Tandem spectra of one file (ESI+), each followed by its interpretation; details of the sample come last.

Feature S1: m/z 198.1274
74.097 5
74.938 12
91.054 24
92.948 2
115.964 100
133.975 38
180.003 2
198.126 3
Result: The ion is C14H16N+. Some main peaks are unassigned, so the spectrum may be mixed. Observed at 712 s.

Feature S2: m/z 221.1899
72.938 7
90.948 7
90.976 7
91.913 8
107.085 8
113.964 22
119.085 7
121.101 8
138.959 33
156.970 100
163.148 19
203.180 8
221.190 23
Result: Ion C15H25O+, likely [M+H]+ of C15H24O; structure open. Some main peaks are unassigned, so the spectrum may be mixed. Observed at 427 s.

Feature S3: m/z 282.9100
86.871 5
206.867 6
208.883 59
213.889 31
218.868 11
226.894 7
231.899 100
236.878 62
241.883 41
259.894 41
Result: Reads as inorganic or metal-containing ion. Estimated probability 0.80. Observed at 716 s.

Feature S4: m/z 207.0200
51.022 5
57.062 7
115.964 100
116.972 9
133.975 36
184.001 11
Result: Reads as inorganic or metal-containing ion. This scan alone may not settle the call. Estimated probability 0.78. Observed at 664 s.

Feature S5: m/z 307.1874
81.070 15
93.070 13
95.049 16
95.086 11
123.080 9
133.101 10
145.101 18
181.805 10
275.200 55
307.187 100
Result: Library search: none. No confident formula. Fragments with one fitting formula: 95.086 C7H11+, 95.049 C6H7O+, 93.070 C7H9+, 81.070 C6H9+. Observed at 413 s.

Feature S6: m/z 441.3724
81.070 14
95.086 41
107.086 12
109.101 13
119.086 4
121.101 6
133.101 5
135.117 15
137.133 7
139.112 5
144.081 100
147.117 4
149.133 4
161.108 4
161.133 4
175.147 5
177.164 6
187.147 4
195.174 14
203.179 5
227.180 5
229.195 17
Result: The ion is C30H49O2+. This scan alone may not settle the call. Estimated probability 0.96. Observed at 415 s.
Chance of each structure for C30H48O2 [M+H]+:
- allobetulone, CC1(C)CCC23CCC4(C)C(CCC5C6(C)CCC(=O)C(C)(C)C6CCC54C)C2C1OC3 7%
- Betulinaldehyde, C=C(C)C1CCC2(C=O)CCC3(C)C(CCC4C5(C)CCC(O)C(C)(C)C5CCC43C)C12 4%
- CC1(C)CCC23CCC4(C)C(CCC5C6(C)C(=O)CCC(C)(C)C6CCC54C)C2C1OC3 3%
- C=C(C=O)C1CCC2(C)CCC3(C)C(CCC4C5(C)CCC(O)C(C)(C)C5CCC43C)C12 3%
- something else 83%
Peaks:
- m/z 229.195 C17H25+
- m/z 227.180 C17H23+
- m/z 203.179 C15H23+
- m/z 195.174 C13H23O+
- m/z 177.164 C13H21+
- m/z 175.147 C13H19+
- m/z 161.133 C12H17+
- m/z 147.117 C11H15+
- m/z 139.112 C9H15O+
- m/z 137.133 C10H17+
- m/z 135.117 C10H15+
- m/z 133.101 C10H13+
- m/z 121.101 C9H13+
- m/z 119.086 C9H11+
- m/z 109.101 C8H13+
- m/z 107.086 C8H11+
- m/z 95.086 C7H11+
- m/z 81.070 C6H9+

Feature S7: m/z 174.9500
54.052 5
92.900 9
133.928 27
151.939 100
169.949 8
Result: Reads as inorganic or metal-containing ion. Estimated probability 0.80. Observed at 534 s.

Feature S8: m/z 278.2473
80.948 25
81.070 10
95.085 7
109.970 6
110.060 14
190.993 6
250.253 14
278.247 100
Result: The ion is C18H32NO+. Estimated probability 0.99. Observed at 442 s.
Chance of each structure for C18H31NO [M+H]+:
- 5-tridecyl-1H-pyrrole-2-carbaldehyde, CCCCCCCCCCCCCc1ccc(C=O)[nH]1 22%
- something else 78%
Peaks:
- m/z 278.247 C18H32NO+ precursor
- m/z 250.253 C17H32N+
- m/z 110.060 C6H8NO+
- m/z 95.085 C7H11+
- m/z 81.070 C6H9+

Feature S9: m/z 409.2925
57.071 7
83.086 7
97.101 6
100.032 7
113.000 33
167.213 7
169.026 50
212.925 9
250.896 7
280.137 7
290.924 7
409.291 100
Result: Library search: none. Candidate ion formulas, none certain: C22H42NaO5+ 0.08. Fragments with one fitting formula: 97.101 C7H13+, 83.086 C6H11+, 57.071 C4H9+. Observed at 445 s.

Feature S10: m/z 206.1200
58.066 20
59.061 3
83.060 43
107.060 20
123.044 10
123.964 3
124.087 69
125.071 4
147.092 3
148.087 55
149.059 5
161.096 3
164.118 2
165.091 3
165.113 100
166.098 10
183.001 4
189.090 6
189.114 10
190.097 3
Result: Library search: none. No confident formula. Fragments with one fitting formula: 58.066 C3H8N+. Observed at 708 s.

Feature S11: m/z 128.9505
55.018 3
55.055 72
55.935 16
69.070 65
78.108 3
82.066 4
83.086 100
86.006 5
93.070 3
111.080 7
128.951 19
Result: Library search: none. No confident formula. Observed at 417 s.

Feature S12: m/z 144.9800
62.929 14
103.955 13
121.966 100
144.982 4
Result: Reads as inorganic or metal-containing ion. This scan alone may not settle the call. Estimated probability 0.78. Observed at 571 s.

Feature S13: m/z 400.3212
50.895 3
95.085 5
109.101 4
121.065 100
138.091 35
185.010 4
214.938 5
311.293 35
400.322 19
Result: Likely the lipid FA 18:2 amide of tyramine (C26H41NO2, [M+H]+). Estimated probability 0.71. Observed at 458 s.
Peaks:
- m/z 400.322 C26H42NO2+ precursor
- m/z 311.293 C20H39O2+
- m/z 138.091 C8H12NO+
- m/z 121.065 C8H9O+
- m/z 95.085 C7H11+

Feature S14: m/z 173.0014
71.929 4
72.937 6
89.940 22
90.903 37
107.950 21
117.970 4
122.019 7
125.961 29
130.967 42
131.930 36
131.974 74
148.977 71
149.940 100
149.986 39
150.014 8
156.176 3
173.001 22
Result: Reads as inorganic or metal-containing ion. Estimated probability 0.80. Observed at 731 s.

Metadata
Species: Mus musculus
Instrument: Q Exactive
Study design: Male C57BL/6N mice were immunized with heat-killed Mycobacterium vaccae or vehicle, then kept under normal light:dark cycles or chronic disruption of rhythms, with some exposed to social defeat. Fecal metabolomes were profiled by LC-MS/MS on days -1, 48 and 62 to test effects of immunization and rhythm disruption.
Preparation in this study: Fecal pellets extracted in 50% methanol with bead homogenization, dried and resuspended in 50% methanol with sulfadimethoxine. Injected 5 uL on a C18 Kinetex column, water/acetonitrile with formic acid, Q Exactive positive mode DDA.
Sample metadata: strain: C57BL/6N; time: day 62; setting: normal light:dark cycle; treatment: heat-killed Mycobacterium vaccae immunization (vs vehicle); latitude and longitude as deposited: 40.10 N, 107.25 W; material: feces; method: C18 reverse phase, positive mode, Q Exactive; social defeat: SD
Study: ONR Primary - Stool
MassIVE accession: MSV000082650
